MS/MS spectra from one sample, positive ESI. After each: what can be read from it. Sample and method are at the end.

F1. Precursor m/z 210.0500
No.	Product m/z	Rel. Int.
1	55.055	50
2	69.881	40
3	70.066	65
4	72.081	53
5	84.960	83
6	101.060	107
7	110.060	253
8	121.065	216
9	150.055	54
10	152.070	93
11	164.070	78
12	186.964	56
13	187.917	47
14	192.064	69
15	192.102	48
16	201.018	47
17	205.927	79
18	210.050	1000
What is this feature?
Fragments with one fitting formula: 110.060 C6H8NO+, 55.055 C4H7+. No formula scored well. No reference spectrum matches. It comes off at 0.5 min.

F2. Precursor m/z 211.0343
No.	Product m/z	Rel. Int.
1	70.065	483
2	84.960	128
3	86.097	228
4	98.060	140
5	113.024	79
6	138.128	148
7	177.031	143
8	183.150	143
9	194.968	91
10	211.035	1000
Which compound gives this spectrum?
Fragments with one fitting formula: 113.024 C5H5O3+. No formula scored well. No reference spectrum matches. It comes off at 2.6 min.

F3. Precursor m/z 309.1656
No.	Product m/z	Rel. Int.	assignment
1	70.065	245	C4H8N+
2	72.081	102	C4H10N+
3	81.034	63	C5H5O+
4	84.081	264	C5H10N+
5	86.096	87	C5H12N+
6	96.044	112	C5H6NO+
7	98.060	61	C5H8NO+
8	118.050	89	C4H8NO3+ (C8H17NO4 lost)
9	128.071	130	C6H10NO2+ (C6H15NO5 lost)
10	130.087	52	C6H12NO2+ (C6H13NO5 lost)
11	150.091	234	C9H12NO+ (C3H13NO6 lost)
12	158.081	115	C7H12NO3+ (C5H13NO4 lost)
13	160.097	411	C7H14NO3+ (C5H11NO4 lost)
14	174.992	156
15	177.124	72	C7H17N2O3+ (C5H8O4 lost)
16	193.002	103
17	208.997	64
18	213.123	73	C10H17N2O3+ (C2H8O4 lost)
19	225.123	127	C11H17N2O3+ (CH8O4 lost)
20	227.009	154
21	245.020	57
22	255.134	1000	C12H19N2O4+ (3 H2O lost)
23	256.138	65
24	272.113	97
25	273.144	157	C12H21N2O5+ (2 H2O lost)
26	290.123	117
27	291.155	94	C12H23N2O6+ (H2O lost)
28	309.165	157	C12H25N2O7+ precursor
Annotation?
Tentatively fructosyl-lysine, NC(CCCCNCC(=O)C(O)C(O)C(O)CO)C(=O)O (C12H24N2O7, [M+H]+). It comes off at 0.4 min.
Chance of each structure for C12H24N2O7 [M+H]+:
- fructosyl-lysine, NC(CCCCNCC(=O)C(O)C(O)C(O)CO)C(=O)O: 0.56
- e-Fructoselysine, NC(CCCCNCC1(O)OC(CO)C(O)C1O)C(=O)O: 0.05
- NCCCCC(NCC1(O)OCC(O)C(O)C1O)C(=O)O: 0.04
- not listed: 0.35

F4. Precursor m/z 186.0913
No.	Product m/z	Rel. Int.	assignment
1	84.960	76
2	101.923	58
3	139.912	67
4	144.081	350	C10H10N+ (C2H2O lost)
5	150.925	53
6	168.050	72
7	168.081	119	C12H10N+ (H2O lost)
8	186.091	1000	C12H12NO+ precursor
Identity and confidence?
Ion formula probably C12H12NO+. May be an in-source fragment. It comes off at 3.3 min.

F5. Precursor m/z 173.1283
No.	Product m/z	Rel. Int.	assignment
1	55.935	26
2	56.965	45
3	60.045	89	C2H6NO+ (C6H11NO lost)
4	70.065	72	C4H8N+ (C4H9NO2 lost)
5	71.049	85	C4H7O+ (C4H10N2O lost)
6	72.081	126	C4H10N+ (C4H7NO2 lost)
7	72.937	58
8	84.081	55	C5H10N+ (C3H7NO2 lost)
9	85.010	30
10	86.097	1000	C5H12N+ (C3H5NO2 lost)
11	87.056	78	C3H7N2O+ (C5H10O lost)
12	87.100	69
13	100.076	90	C5H10NO+ (C3H7NO lost)
14	114.091	409	C6H12NO+ (C2H5NO lost)
15	116.070	39
16	122.019	59
17	126.037	54
18	128.107	130	C7H14NO+ (CH3NO lost)
19	131.118	188	C6H15N2O+ (C2H2O lost)
20	136.931	59
21	150.014	150
22	154.942	102
23	156.048	84
24	156.102	130	C8H14NO2+ (NH3 lost)
25	156.138	382
26	173.128	101	C8H17N2O2+ precursor
Which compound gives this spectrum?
C8H17N2O2+; most likely C8H16N2O2 as [M+H]+. No structure assigned. A better scan would help confirm this. It comes off at 0.5 min.

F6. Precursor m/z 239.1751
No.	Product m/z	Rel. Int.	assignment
1	67.985	51
2	95.870	64
3	101.103	58
4	140.814	61
5	153.884	59
6	193.170	84	C12H21N2+ (CH2O2 lost)
7	221.115	76
8	221.165	783	C13H21N2O+ (H2O lost)
9	239.176	1000	C13H23N2O2+ precursor
Identity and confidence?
C13H23N2O2+; most likely C13H22N2O2 as [M+H]+. No structure assigned. A better scan would help confirm this. It comes off at 3.0 min.
Chance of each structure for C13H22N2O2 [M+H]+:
- 10-(1H-imidazol-5-yl)decanoic acid, O=C(O)CCCCCCCCCc1cnc[nH]1: 0.42
- not listed: 0.58

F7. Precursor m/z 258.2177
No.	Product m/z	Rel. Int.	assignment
1	86.096	81	C5H12N+ (C8H16N2O2 lost)
2	100.076	490	C5H10NO+ (C8H18N2O lost)
3	114.091	391	C6H12NO+ (C7H16N2O lost)
4	128.107	845	C7H14NO+ (C6H14N2O lost)
5	129.111	60
6	140.068	133
7	142.123	100	C8H16NO+ (C5H12N2O lost)
8	153.103	63
9	184.901	52
10	258.218	1000	C13H28N3O2+ precursor
Identity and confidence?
C13H28N3O2+; most likely C13H27N3O2 as [M+H]+. No structure assigned. It comes off at 0.5 min.
Chance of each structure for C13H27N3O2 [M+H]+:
- CCCC(=O)NCCCCNCCCNC(C)=O (in silico): 0.12
- CCCC(=O)NCCCNCCCCNC(C)=O (in silico): 0.07
- not listed: 0.81

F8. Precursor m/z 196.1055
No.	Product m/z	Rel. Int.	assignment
1	55.055	54	C4H7+ (C3H8N3NaO2 lost)
2	58.066	8
3	59.049	16	C3H7O+ (C4H8N3NaO lost)
4	70.048	11
5	83.049	42	C5H7O+ (C2H8N3NaO lost)
6	84.960	17
7	86.097	10	C5H12N+ (C2H3N2NaO2 lost)
8	95.073	9
9	96.044	234	C5H6NO+ (C2H9N2NaO lost)
10	101.060	144	C5H9O2+ (C2H6N3Na lost)
11	107.048	9
12	121.065	15
13	125.071	20	C6H9N2O+ (CH6NNaO lost)
14	136.048	18	C4H7N3NaO+ (C3H8O lost)
15	136.076	11
16	137.070	14	C7H9N2O+ (H6NNaO lost)
17	145.061	9
18	152.070	17
19	153.101	10	C6H14N2NaO+ (HNCO lost)
20	154.941	27
21	168.088	31
22	172.952	71
23	173.088	11
24	177.110	32
25	178.086	17
26	179.079	14	C7H12N2NaO2+ (NH3 lost)
27	190.962	18
28	196.107	1000	C7H15N3NaO2+ precursor
Best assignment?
C7H15N3NaO2+; most likely C7H15N3O2 as [M+Na]+. No structure assigned. Class: Carboxylic acids and derivatives. This ion alone may not settle the call. It comes off at 0.4 min.

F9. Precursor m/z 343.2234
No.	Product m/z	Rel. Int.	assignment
1	81.941	37
2	86.097	39	C5H12N+
3	235.042	39
4	247.180	60	C15H23N2O+ (C2H8O4 lost)
5	265.189	42
6	307.202	89	C17H27N2O3+ (2 H2O lost)
7	325.213	118	C17H29N2O4+ (H2O lost)
8	343.223	1000	C17H31N2O5+ precursor
Which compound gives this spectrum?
C17H31N2O5+; most likely C17H30N2O5 as [M+H]+. No structure assigned. A better scan would help confirm this. It comes off at 2.8 min.

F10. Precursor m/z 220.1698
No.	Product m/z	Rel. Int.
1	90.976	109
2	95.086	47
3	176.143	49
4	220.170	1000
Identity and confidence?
Ion formula probably C14H22NO+. It comes off at 3.1 min.

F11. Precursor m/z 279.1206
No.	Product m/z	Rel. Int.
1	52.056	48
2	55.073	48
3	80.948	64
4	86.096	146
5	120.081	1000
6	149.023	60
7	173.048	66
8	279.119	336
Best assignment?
Fragments with one fitting formula: 149.023 C8H5O3+, 120.081 C8H10N+, 86.096 C5H12N+. No formula scored well. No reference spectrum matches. It comes off at 2.4 min.

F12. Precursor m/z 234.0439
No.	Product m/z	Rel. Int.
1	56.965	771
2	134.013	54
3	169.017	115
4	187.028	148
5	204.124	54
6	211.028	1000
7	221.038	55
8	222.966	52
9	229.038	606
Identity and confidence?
Probably not a sample metabolite as such: calcium adduct ion, CaC10H12NO3+. It comes off at 2.9 min.

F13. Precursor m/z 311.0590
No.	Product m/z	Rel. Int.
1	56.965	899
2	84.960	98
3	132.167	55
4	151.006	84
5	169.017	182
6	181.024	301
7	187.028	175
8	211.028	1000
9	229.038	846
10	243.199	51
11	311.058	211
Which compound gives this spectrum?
Probably not a sample metabolite as such: calcium adduct ion, CaC16H15O4+. It comes off at 2.9 min.

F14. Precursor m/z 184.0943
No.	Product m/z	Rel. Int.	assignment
1	50.067	23
2	56.965	35
3	58.066	31
4	70.065	58	C4H8N+ (C3H7NaO3 lost)
5	84.081	35
6	110.071	36
7	119.019	48
8	123.165	33
9	124.047	36
10	125.021	1000	C4H6NaO3+ (C3H9N lost)
11	125.071	56
12	131.018	31
13	137.079	103
14	142.034	48
15	143.019	58
16	156.975	396
17	161.030	53
18	166.059	41
19	166.086	47
20	167.081	90
21	174.986	249
22	178.969	101
23	184.094	317	C7H15NNaO3+ precursor
Best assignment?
C7H15NNaO3+; most likely C7H15NO3 as [M+Na]+. No structure assigned. This ion alone may not settle the call. It comes off at 0.3 min.

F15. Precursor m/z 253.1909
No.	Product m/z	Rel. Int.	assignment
1	51.964	26
2	66.885	33
3	179.086	50
4	207.080	69
5	211.075	48
6	225.090	273
7	235.181	447	C14H23N2O+ (H2O lost)
8	253.192	1000	C14H25N2O2+ precursor
What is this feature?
C14H25N2O2+; most likely C14H24N2O2 as [M+H]+. No structure assigned. It comes off at 3.2 min.
Chance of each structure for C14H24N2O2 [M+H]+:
- 10-(1-methylimidazol-2-yl)decanoic acid, Cn1ccnc1CCCCCCCCCC(=O)O: 0.28
- not listed: 0.72

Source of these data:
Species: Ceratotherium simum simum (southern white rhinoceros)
MS platform: Q Exactive
Study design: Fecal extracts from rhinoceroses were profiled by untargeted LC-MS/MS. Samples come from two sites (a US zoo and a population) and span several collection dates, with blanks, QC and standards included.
Run details: extract: methanol-water (1:1); method: C18 reverse phase, positive ESI, Q Exactive; health: healthy; material: feces; sex: female
Title: SD Zoo - Rhino fecal samples 2019
